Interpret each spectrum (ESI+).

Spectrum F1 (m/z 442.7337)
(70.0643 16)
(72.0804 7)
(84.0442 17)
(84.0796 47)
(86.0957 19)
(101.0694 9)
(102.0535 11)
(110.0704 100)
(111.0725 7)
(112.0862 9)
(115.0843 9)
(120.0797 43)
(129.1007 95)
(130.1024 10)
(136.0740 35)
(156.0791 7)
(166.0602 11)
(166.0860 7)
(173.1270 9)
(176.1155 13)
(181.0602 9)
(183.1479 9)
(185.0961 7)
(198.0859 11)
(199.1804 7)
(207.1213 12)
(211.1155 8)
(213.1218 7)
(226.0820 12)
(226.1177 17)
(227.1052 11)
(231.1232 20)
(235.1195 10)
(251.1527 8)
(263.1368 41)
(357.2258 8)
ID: Small ions: 102.0535 C4H8NO2+, 101.0694 C4H9N2O+, 86.0957 C5H12N+, 84.0796 C5H10N+, 84.0442 C4H6NO+, 72.0804 C4H10N+, 70.0643 C4H8N+. Commonly read as 86.0957 (leucine or isoleucine immonium), 84.0796 (lysine or pipecolate immonium), 84.0442 (glutamate or glutamine fragment), though other structures fit. tR 165 s.

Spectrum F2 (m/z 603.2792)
(70.0646 5) (C4H8N+)
(84.0797 8) (C5H10N+)
(86.0952 8) (C5H12N+)
(110.0701 12) (C5H8N3+)
(120.0787 16)
(129.1008 100)
(130.0493 5) (C5H8NO3+)
(130.1052 6)
(136.0741 32) (C8H10NO+)
(147.0754 17) (C5H11N2O3+)
(157.0962 9) (C7H13N2O2+)
(165.0540 6)
(171.0747 4) (C7H11N2O3+)
(182.0786 12)
(183.1484 36) (C10H19N2O+)
(186.1213 4)
(198.1206 4)
(205.0975 5)
(211.1431 13) (C11H19N2O2+)
(215.1371 4) (C10H19N2O3+)
(216.1333 15) (C9H18N3O3+)
(217.0794 6)
(217.1322 6) (C13H17N2O+)
(219.0789 12)
(226.1533 23) (C11H20N3O2+)
(235.0905 7) (C8H15N2O6+)
(247.0728 6)
(260.1597 9) (C11H22N3O4+)
(266.1572 4)
(279.0981 4)
(279.1320 4)
(310.1743 5) (C15H24N3O4+)
(344.1275 7)
(357.2133 23)
(358.2138 5)
(407.2295 8) (C17H35N4O5S+)
ID: C25H43N6O9S+; most likely C25H42N6O9S as [M+H]+. No structure assigned. Likely class: Polypeptides. This scan alone may not settle the call. tR 167 s.

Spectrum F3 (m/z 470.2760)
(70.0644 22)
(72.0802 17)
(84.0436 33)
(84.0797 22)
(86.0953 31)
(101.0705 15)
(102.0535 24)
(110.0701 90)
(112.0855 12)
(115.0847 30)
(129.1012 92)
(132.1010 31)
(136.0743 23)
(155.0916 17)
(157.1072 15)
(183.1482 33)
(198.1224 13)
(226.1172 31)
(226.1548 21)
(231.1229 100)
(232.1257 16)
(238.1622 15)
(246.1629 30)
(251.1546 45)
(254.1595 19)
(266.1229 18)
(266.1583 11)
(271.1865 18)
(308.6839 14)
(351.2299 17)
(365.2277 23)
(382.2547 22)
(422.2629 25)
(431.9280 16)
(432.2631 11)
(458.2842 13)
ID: Small ions: 115.0847 C5H11N2O+, 110.0701 C5H8N3+, 102.0535 C4H8NO2+, 101.0705 C4H9N2O+, 86.0953 C5H12N+, 84.0797 C5H10N+, 84.0436 C4H6NO+, 72.0802 C4H10N+, 70.0644 C4H8N+. Commonly read as 110.0701 (histidine immonium), 86.0953 (leucine or isoleucine immonium), 84.0797 (lysine or pipecolate immonium), though other structures fit. tR 170 s.

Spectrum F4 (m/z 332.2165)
(70.0646 28) (C4H8N+)
(72.0806 36) (C4H10N+)
(74.0602 21) (C3H8NO+)
(84.0448 27) (C4H6NO+)
(84.0797 42) (C5H10N+)
(86.0958 58) (C5H12N+)
(104.0526 22)
(110.0704 53) (C5H8N3+)
(112.0849 22)
(115.0858 16) (C5H11N2O+)
(116.0706 10) (C5H10NO2+)
(120.0794 75)
(127.0852 23) (C6H11N2O+)
(128.1067 21) (C7H14NO+)
(129.1011 100)
(132.1014 25) (C6H14NO2+)
(136.0735 34)
(143.1158 17)
(144.0653 13) (C6H10NO3+)
(147.0447 21)
(152.1407 10)
(157.1052 11)
(164.0735 45)
(169.1302 14)
(170.1353 11)
(173.1267 35) (C8H17N2O2+)
(175.0902 22)
(185.0936 10) (C13H13O+)
(187.1433 23) (C9H19N2O2+)
(215.1369 15) (C10H19N2O3+)
(227.1135 10)
(231.1221 35) (C11H19O5+)
(233.1484 42) (C10H21N2O4+ (loss of C5H9NO))
(237.1359 11) (C13H19NO3+•)
(253.1658 12) (C14H23NO3+•)
(268.1388 14) (C13H20N2O4+•)
ID: Ion formula probably C15H30N3O5+. tR 164 s.
Candidates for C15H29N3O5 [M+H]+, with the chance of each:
- Thr-Val-Leu, CC(C)CC(NC(=O)C(NC(=O)C(N)C(C)O)C(C)C)C(=O)O 10%
- Ser-Ile-Ile, CCC(C)C(NC(=O)C(NC(=O)C(N)CO)C(C)CC)C(=O)O 10%
- Val-Thr-Leu, CC(C)CC(NC(=O)C(NC(=O)C(N)C(C)C)C(C)O)C(=O)O 9%
- Thr-Val-Ile, CCC(C)C(NC(=O)C(NC(=O)C(N)C(C)O)C(C)C)C(=O)O 4%
- Val-Thr-Ile, CCC(C)C(NC(=O)C(NC(=O)C(N)C(C)C)C(C)O)C(=O)O 3%
- none of these 64%

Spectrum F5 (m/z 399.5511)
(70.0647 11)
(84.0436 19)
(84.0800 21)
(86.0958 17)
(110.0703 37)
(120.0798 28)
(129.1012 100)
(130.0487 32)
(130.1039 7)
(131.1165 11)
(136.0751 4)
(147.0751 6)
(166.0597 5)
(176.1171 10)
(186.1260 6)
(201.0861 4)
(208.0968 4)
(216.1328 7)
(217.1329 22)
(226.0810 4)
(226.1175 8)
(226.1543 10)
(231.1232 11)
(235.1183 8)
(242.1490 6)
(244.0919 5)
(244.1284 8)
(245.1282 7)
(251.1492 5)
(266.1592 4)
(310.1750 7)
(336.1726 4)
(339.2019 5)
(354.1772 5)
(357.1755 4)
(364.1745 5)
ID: Small ions: 147.0751 C5H11N2O3+, 130.0487 C5H8NO3+, 86.0958 C5H12N+, 84.0800 C5H10N+, 84.0436 C4H6NO+, 70.0647 C4H8N+. Commonly read as 86.0958 (leucine or isoleucine immonium), 84.0800 (lysine or pipecolate immonium), 84.0436 (glutamate or glutamine fragment), though other structures fit. tR 174 s.

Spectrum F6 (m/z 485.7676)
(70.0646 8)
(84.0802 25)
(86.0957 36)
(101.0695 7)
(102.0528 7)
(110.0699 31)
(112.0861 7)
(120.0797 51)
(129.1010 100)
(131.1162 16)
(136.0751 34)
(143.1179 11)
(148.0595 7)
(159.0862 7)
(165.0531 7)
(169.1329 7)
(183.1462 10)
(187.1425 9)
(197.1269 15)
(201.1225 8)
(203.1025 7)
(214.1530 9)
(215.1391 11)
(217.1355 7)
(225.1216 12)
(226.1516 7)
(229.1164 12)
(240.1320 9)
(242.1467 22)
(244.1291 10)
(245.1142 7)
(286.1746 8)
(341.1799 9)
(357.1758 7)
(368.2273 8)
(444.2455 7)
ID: Small ions: 143.1179 C7H15N2O+, 101.0695 C4H9N2O+, 86.0957 C5H12N+, 84.0802 C5H10N+, 70.0646 C4H8N+. Commonly read as 86.0957 (leucine or isoleucine immonium), 84.0802 (lysine or pipecolate immonium), though other structures fit. tR 164 s.

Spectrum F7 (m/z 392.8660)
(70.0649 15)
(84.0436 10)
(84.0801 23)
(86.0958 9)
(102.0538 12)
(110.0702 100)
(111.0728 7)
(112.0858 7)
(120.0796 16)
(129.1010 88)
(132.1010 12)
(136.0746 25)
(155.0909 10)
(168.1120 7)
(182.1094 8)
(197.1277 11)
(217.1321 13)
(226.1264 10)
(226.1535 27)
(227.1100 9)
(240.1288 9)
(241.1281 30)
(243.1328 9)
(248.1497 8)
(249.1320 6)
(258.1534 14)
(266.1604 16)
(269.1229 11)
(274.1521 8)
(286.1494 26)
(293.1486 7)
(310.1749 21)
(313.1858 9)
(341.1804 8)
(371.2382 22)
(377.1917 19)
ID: Small ions: 102.0538 C4H8NO2+, 86.0958 C5H12N+, 84.0801 C5H10N+, 84.0436 C4H6NO+, 70.0649 C4H8N+. Commonly read as 84.0801 (lysine or pipecolate immonium), though other structures fit. tR 172 s.

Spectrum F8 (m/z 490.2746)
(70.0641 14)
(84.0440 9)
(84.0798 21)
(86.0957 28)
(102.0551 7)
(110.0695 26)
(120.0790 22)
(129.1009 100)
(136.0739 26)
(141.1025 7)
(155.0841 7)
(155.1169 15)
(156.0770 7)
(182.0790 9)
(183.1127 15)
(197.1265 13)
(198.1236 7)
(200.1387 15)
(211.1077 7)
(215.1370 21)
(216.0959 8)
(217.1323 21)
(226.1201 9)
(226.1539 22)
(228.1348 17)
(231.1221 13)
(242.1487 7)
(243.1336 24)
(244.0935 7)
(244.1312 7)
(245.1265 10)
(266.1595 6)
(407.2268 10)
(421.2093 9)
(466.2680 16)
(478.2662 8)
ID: Small ions: 155.0841 C12H11+, 141.1025 C7H13N2O+, 102.0551 C4H8NO2+, 86.0957 C5H12N+, 84.0798 C5H10N+, 84.0440 C4H6NO+, 70.0641 C4H8N+. Commonly read as 86.0957 (leucine or isoleucine immonium), 84.0798 (lysine or pipecolate immonium), though other structures fit. Formula candidates: C22H40N3O9+ (96% of fragment height). tR 167 s.

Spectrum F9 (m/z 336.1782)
(70.0650 9) (C4H8N+)
(84.0438 3)
(84.0801 6) (C5H10N+)
(86.0954 9) (C5H12N+)
(91.0535 8) (C7H7+)
(98.0586 3)
(110.0697 7)
(112.0860 20)
(115.0855 4)
(119.0479 15) (C8H7O+)
(120.0796 7)
(123.0429 15) (C7H7O2+)
(129.1013 7)
(135.0668 3)
(136.0745 100) (C8H10NO+)
(137.0776 8)
(140.0802 4)
(147.0424 9) (C9H7O2+)
(157.1073 19)
(165.0534 26) (C9H9O3+)
(166.0563 3)
(182.0803 18) (C9H12NO3+)
(188.1058 10) (C12H14NO+)
(193.0964 5)
(216.1015 3)
(231.1222 4) (C11H19O5+)
(233.1269 17)
(258.1221 3)
(261.1231 4)
(275.1487 29) (C16H21NO3+•)
(276.1514 4)
(292.1753 39)
(293.1778 7)
(303.1448 3)
(320.1706 18)
(321.1732 3)
ID: Ion formula probably C18H26NO5+. This scan alone may not settle the call. tR 166 s.

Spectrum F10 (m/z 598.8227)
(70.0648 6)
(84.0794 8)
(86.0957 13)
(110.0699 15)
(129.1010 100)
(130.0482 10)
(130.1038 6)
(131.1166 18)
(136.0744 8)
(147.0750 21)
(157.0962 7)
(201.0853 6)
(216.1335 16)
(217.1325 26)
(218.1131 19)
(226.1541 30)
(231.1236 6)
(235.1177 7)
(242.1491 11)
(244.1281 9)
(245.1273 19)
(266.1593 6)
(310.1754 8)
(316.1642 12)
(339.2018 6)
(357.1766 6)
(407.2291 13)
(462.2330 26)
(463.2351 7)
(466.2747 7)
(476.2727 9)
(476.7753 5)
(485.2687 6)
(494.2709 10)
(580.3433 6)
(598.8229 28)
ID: Small ions: 147.0750 C5H11N2O3+, 86.0957 C5H12N+, 84.0794 C5H10N+, 70.0648 C4H8N+. tR 175 s.

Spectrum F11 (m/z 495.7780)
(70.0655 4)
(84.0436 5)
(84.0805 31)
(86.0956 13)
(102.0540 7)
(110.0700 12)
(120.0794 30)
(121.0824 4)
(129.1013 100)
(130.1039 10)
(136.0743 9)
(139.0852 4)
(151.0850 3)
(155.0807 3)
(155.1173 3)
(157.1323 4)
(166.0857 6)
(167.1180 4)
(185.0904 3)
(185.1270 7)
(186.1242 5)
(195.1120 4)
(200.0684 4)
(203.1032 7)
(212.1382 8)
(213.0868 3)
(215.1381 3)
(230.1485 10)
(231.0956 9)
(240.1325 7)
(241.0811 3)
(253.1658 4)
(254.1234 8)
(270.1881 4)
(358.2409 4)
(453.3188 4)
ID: Small ions: 110.0700 C5H8N3+, 102.0540 C4H8NO2+, 86.0956 C5H12N+, 84.0805 C5H10N+, 84.0436 C4H6NO+. Commonly read as 84.0805 (lysine or pipecolate immonium), though other structures fit. tR 165 s.

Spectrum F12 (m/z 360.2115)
(70.0646 12) (C4H8N+)
(72.0804 15) (C4H10N+)
(84.0438 14) (C4H6NO+)
(84.0801 37) (C5H10N+)
(86.0954 46) (C5H12N+)
(101.0687 7)
(102.0534 15) (C4H8NO2+)
(110.0700 66) (C5H8N3+)
(115.0843 7)
(116.0689 10) (C5H10NO2+)
(119.0492 7) (C8H7O+)
(120.0792 51)
(129.1009 100)
(130.0673 7)
(130.1024 9)
(132.1020 16) (C6H14NO2+)
(136.0753 39) (C8H10NO+)
(143.1171 7) (C7H15N2O+)
(155.1160 11) (C8H15N2O+)
(159.0919 9) (C10H11N2+)
(169.0943 7)
(173.1285 16) (C8H17N2O2+)
(176.1155 9)
(183.1135 7)
(185.1029 7)
(197.1291 9)
(201.1224 15) (C9H17N2O3+)
(217.1320 9) (C13H17N2O+)
(226.1180 10) (C10H16N3O3+)
(228.1138 8)
(231.1228 50) (C11H19O5+)
(243.1321 16) (C11H19N2O4+)
(253.1645 10) (C11H25O6+)
(270.1898 7)
(273.1346 9)
(301.1273 11)
ID: C16H30N3O6+; most likely C16H29N3O6 as [M+H]+. No structure assigned. This scan alone may not settle the call. tR 166 s.

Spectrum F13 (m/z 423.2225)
(91.0533 3)
(119.0480 5) (C8H7O+)
(132.1005 6) (C6H14NO2+)
(136.0744 100) (C8H10NO+)
(137.0776 10)
(147.0429 7) (C9H7O2+)
(164.0694 2)
(181.0961 24) (C9H13N2O2+)
(182.0994 3)
(197.1274 9) (C10H17N2O2+)
(202.0851 5) (C12H12NO2+)
(242.1488 18) (C11H20N3O3+)
(243.1337 11) (C11H19N2O4+)
(258.0747 4)
(260.1593 2)
(275.1014 3)
(292.1281 4) (C14H18N3O4+)
ID: Tentatively Tyr-Gln-Leu, CC(C)CC(NC(=O)C(CCC(N)=O)NC(=O)C(N)Cc1ccc(O)cc1)C(=O)O or a related isomer (C20H30N4O6, [M+H]+). Likely class: Carboxylic acids and derivatives. tR 171 s.
Candidates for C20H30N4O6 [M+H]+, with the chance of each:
- Tyr-Gln-Leu, CC(C)CC(NC(=O)C(CCC(N)=O)NC(=O)C(N)Cc1ccc(O)cc1)C(=O)O 34%
- Tyr-Gln-Ile, CCC(C)C(NC(=O)C(CCC(N)=O)NC(=O)C(N)Cc1ccc(O)cc1)C(=O)O 11%
- none of these 55%

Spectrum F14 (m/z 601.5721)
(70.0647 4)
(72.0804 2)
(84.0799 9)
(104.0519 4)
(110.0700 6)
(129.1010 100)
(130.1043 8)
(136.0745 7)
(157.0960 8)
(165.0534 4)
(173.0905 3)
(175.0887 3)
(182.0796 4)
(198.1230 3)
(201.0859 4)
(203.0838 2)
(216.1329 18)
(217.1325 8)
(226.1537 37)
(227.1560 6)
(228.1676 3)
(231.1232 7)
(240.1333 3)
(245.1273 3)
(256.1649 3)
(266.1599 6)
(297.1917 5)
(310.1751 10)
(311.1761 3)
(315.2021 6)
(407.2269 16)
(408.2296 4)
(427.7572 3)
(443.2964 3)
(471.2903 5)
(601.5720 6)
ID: Small ions: 110.0700 C5H8N3+, 84.0799 C5H10N+. tR 173 s.

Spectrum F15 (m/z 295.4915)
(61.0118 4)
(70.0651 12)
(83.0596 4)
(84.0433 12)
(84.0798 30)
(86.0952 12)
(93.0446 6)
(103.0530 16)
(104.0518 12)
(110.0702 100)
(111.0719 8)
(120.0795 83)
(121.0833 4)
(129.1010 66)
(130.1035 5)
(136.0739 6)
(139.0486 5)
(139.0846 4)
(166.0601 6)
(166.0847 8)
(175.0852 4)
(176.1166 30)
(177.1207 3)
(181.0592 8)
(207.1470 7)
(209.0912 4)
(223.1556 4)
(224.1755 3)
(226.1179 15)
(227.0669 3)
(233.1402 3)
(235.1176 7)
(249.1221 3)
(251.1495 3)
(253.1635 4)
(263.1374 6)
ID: Small ions: 86.0952 C5H12N+, 84.0798 C5H10N+, 84.0433 C4H6NO+, 70.0651 C4H8N+. Commonly read as 84.0798 (lysine or pipecolate immonium), though other structures fit. tR 165 s.

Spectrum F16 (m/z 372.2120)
(70.0643 37) (C4H8N+)
(72.0804 6) (C4H10N+)
(84.0435 15) (C4H6NO+)
(84.0802 33) (C5H10N+)
(86.0950 18) (C5H12N+)
(98.0589 12) (C5H8NO+)
(104.0526 5)
(110.0700 66) (C5H8N3+)
(112.0863 5) (C5H10N3+)
(115.0842 5)
(116.0691 37) (C5H10NO2+)
(120.0796 26)
(129.1012 68)
(130.1029 5)
(132.1009 17) (C6H14NO2+)
(136.0743 14) (C8H10NO+)
(144.0628 5)
(156.0748 11) (C6H10N3O2+)
(168.1029 8)
(195.1153 5) (C15H15+)
(197.1278 23) (C10H17N2O2+)
(198.1288 5)
(211.1434 19) (C11H19N2O2+)
(213.1224 100) (C10H17N2O3+)
(214.1269 11)
(231.1228 6) (C11H19O5+)
(235.0825 9)
(240.1356 7) (C16H18NO+)
(241.1187 12) (C14H15N3O+•)
(243.1331 24) (C11H19N2O4+)
(252.1073 6)
(253.1654 5)
(257.1483 74) (C12H21N2O4+)
(258.1522 10)
(259.1266 5) (C11H19N2O5+)
(275.1624 9)
ID: Ion formula probably C17H30N3O6+. This scan alone may not settle the call. tR 165 s.

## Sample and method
Sample origin: Mus musculus
Acquired on: impact
Method: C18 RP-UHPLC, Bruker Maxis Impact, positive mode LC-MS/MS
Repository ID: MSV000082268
